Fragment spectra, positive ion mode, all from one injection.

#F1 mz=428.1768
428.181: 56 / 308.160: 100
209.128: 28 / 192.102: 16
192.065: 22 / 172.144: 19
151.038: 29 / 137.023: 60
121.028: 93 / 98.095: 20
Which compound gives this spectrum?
Ion C22H26N3O6+, likely [M+H]+ of C22H25N3O6; structure open. Class: Benzene and substituted derivatives. Observed at 464 s.
Chance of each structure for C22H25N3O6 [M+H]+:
- CC1OC(c2cccc(O)c2O)=NC1C(=O)NCCCCNC(=O)c1ccccc1O (in silico): 20%
- other: 80%

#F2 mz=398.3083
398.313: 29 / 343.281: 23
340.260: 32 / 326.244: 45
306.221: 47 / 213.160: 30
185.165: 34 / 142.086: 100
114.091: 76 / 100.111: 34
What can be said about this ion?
Low-mass fragments fit 100.111 C6H14N+. No formula scored well. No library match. Observed at 360 s.

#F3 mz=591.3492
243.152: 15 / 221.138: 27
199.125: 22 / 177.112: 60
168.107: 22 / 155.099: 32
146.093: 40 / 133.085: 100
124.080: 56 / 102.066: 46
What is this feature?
Assigned ions: 177.112 C8H17O4+, 133.085 C6H13O3+. [M+H]+ of C26H54O14; best candidate, uncertain: HO-PEG13-OH, OCCOCCOCCOCCOCCOCCOCCOCCOCCOCCOCCOCCOCCO. Class: Organooxygen compounds. Observed at 451 s.
Chance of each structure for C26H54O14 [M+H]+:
- HO-PEG13-OH, OCCOCCOCCOCCOCCOCCOCCOCCOCCOCCOCCOCCOCCO: 59%
- other: 41%

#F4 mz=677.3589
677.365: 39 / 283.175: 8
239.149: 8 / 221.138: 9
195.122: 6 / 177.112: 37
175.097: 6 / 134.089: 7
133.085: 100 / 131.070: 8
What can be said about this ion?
Ranked ion formulas (unconfirmed): C40H53O9+, score 0.10. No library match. Observed at 356 s.

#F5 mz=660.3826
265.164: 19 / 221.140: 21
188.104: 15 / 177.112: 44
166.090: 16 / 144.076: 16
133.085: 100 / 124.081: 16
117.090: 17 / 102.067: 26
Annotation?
Main product ions: 265.164 C12H25O6+, 188.104 C12H14NO+, 177.112 C8H17O4+, 144.076 C5H10N3O2+, 133.085 C6H13O3+, 117.090 C6H13O2+. Ion formula probably C28H58N3O14+. Observed at 416 s.
Chance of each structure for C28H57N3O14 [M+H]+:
- [N-]=[N+]=NCCOCCOCCOCCOCCOCCOCCOCCOCCOCCOCCOCCOCCOCCO: 21%
- other: 79%

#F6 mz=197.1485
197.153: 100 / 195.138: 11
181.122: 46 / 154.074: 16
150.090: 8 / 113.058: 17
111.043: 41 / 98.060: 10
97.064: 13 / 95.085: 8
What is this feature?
No formula scored well. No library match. Observed at 452 s.

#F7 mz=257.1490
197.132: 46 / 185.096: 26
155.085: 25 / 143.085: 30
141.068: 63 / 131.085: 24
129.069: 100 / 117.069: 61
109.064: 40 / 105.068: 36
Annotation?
Ranked ion formulas (unconfirmed): C17H21O2+, score 0.41. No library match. Observed at 474 s.

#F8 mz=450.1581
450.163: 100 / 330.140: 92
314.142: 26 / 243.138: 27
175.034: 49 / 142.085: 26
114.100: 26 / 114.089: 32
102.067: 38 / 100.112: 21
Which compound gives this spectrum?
Ion formula probably C22H25N3NaO6+. This ion alone may not settle the call. Observed at 469 s.

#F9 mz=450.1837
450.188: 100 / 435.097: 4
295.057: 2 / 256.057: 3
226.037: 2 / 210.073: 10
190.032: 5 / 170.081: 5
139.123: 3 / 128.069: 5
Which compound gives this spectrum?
Low-mass fragments fit 139.123 C8H15N2+. No formula scored well. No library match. Observed at 441 s.

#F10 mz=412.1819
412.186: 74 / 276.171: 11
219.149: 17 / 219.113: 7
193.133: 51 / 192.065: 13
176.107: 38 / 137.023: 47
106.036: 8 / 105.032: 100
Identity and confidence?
Ion C22H26N3O5+, likely [M+H]+ of C22H25N3O5; structure open. Observed at 433 s.
Chance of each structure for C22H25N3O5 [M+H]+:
- CC1OC(c2cccc(O)c2O)=NC1C(=O)NCCCCNC(=O)c1ccccc1 (in silico): 22%
- other: 78%

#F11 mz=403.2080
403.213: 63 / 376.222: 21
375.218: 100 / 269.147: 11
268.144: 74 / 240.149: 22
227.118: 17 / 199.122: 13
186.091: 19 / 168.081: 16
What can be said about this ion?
Ion C24H27N4O2+, likely [M+H]+ of C24H26N4O2; structure open. Observed at 432 s.
Chance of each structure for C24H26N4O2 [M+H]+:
- Griseusrazin A, Cc1nc(Cc2ccc(N(C)C=O)cc2)c(C)nc1Cc1ccc(N(C)C=O)cc1: 44%
- other: 56%

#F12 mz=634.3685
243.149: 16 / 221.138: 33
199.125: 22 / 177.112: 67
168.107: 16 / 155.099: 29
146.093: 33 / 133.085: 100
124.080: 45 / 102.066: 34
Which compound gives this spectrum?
Ion formula probably C34H53KN5O4+. This ion alone may not settle the call. Observed at 448 s.

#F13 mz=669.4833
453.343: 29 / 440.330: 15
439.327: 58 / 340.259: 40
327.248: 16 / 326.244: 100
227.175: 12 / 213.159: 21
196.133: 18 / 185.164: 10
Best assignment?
Ion C34H65N6O7+, likely [M+H]+ of C34H64N6O7; structure open. Class: Carboxylic acids and derivatives. Observed at 400 s.

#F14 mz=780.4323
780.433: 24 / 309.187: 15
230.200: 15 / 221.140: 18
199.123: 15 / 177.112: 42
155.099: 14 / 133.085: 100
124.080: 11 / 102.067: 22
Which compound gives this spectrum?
Main product ions: 309.187 C14H29O7+, 177.112 C8H17O4+, 133.085 C6H13O3+. Ion formula probably C37H66NO16+. Observed at 394 s.
Chance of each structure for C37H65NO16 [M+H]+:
- CCOC(=O)CCOCCOCCOCCOCCOCCOCCOCCOCCOCCOCCOCCOCCOc1ccc(NC(C)=O)cc1: 10%
- CCCCCCC(=O)OCCOCCOCCOCCOCCOCCOCCOCCOCCOCCOCCOCCOc1ccc([N+](=O)[O-])cc1: 7%
- other: 83%

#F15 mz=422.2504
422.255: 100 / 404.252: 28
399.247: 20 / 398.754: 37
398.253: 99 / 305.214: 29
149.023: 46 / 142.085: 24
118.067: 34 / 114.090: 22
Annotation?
No formula scored well. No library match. Observed at 381 s.

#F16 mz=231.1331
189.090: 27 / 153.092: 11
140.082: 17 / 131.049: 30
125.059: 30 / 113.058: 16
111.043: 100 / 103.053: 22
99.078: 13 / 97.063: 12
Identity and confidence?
Ion C15H19O2+, likely [M+H]+ of C15H18O2; structure open. Observed at 459 s.

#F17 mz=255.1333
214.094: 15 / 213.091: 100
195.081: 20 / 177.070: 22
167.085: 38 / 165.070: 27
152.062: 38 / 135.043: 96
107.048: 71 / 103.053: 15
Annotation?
Ranked ion formulas (unconfirmed): C17H19O2+, score 0.40. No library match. Observed at 386 s.

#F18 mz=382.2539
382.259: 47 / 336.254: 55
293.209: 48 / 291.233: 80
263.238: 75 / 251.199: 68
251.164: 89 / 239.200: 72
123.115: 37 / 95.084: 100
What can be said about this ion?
Ion C19H37NNaO5+, likely [M+Na]+ of C19H37NO5; structure open. This ion alone may not settle the call. Observed at 470 s.

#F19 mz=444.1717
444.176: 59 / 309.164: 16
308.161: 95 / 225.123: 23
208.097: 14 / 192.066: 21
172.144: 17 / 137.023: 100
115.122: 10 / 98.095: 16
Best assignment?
Main product ions: 225.123 C11H17N2O3+, 192.066 C10H10NO3+, 137.023 C7H5O3+. [M+H]+ of C22H25N3O7, probably Photobactin, CC1OC(c2cccc(O)c2O)=NC1C(=O)NCCCCNC(=O)c1cccc(O)c1O. Class: Benzene and substituted derivatives. Observed at 418 s.
Chance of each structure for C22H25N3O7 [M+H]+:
- Photobactin, CC1OC(c2cccc(O)c2O)=NC1C(=O)NCCCCNC(=O)c1cccc(O)c1O: 76%
- other: 24%

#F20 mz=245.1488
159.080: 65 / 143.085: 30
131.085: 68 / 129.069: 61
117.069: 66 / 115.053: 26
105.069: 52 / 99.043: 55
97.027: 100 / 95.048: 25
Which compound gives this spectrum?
Ranked ion formulas (unconfirmed): C11H21N2O4+, score 0.27. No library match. Observed at 473 s.

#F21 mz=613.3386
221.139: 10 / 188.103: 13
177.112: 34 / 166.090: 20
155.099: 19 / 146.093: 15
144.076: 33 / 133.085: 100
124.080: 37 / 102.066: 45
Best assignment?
[M+Na]+ of C26H54O14; best candidate, uncertain: HO-PEG13-OH, OCCOCCOCCOCCOCCOCCOCCOCCOCCOCCOCCOCCOCCO. Class: Organooxygen compounds. Observed at 405 s.
Chance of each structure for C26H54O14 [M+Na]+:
- HO-PEG13-OH, OCCOCCOCCOCCOCCOCCOCCOCCOCCOCCOCCOCCOCCO: 61%
- other: 39%

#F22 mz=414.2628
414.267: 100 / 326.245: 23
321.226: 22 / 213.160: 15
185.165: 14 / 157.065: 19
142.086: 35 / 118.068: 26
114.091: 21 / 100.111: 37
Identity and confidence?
Low-mass fragments fit 100.111 C6H14N+. No formula scored well. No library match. Observed at 355 s.

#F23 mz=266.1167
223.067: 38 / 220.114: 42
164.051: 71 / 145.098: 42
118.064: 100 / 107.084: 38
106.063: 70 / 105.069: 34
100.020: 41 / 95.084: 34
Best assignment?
Ion formula C17H16NO2+; adduct and structure open. This scan alone may not settle the call. Observed at 477 s.

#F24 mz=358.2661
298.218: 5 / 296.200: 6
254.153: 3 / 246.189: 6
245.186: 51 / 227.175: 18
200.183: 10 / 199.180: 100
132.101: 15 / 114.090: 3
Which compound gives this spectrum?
Peaks explained: 227.175 C12H23N2O2+, 199.180 C11H23N2O+, 132.101 C6H14NO2+. Ion C18H36N3O4+, likely [M+H]+ of C18H35N3O4; structure open. Observed at 392 s.
Chance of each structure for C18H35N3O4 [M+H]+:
- Leu-leu-leu, CC(C)CC(N)C(=O)NC(CC(C)C)C(=O)NC(CC(C)C)C(=O)O: 17%
- Ile-Ile-Ile, CCC(C)C(N)C(=O)NC(C(=O)NC(C(=O)O)C(C)CC)C(C)CC: 3%
- other: 80%

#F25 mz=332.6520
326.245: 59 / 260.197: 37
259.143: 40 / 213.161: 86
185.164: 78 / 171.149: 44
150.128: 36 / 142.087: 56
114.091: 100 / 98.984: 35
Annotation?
No formula scored well. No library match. Observed at 381 s.

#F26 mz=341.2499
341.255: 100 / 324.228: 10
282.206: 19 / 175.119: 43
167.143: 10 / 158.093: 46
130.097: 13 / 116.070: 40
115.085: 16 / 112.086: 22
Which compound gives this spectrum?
Probably FA 11:1 amide of arginine, C17H32N4O3, as [M+H]+. Observed at 417 s.

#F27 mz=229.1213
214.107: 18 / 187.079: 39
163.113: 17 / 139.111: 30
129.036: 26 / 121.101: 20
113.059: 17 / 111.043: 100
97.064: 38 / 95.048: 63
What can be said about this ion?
Peaks explained: 111.043 C6H7O2+, 97.064 C6H9O+, 95.048 C6H7O+. Ion formula probably C15H17O2+. Observed at 421 s.

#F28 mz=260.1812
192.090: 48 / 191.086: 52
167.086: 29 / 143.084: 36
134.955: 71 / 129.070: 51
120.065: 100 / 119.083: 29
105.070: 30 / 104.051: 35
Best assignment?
Ion formula probably C13H26NO4+. This scan alone may not settle the call. Much of the strong signal is not assigned to this ion. Observed at 427 s.

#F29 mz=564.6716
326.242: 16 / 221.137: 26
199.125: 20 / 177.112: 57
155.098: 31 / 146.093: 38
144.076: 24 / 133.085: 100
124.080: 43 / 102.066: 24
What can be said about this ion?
No formula scored well. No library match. Observed at 404 s.

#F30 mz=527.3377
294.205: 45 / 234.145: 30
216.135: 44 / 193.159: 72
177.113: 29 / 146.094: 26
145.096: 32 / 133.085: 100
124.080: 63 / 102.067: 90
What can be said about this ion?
No formula scored well. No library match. Observed at 480 s.

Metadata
Species: Photorhabdus or Xenorhabdus
Instrument: impact
Preparation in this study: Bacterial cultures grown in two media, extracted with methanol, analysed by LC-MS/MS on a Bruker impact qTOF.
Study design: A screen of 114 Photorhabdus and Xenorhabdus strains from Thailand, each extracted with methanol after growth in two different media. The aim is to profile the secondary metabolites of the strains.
Material: bacterial culture extract
Method: Bruker impact qTOF LC-MS/MS
Extract: methanol
Data set: PhotoXeno Thai screen
Keywords: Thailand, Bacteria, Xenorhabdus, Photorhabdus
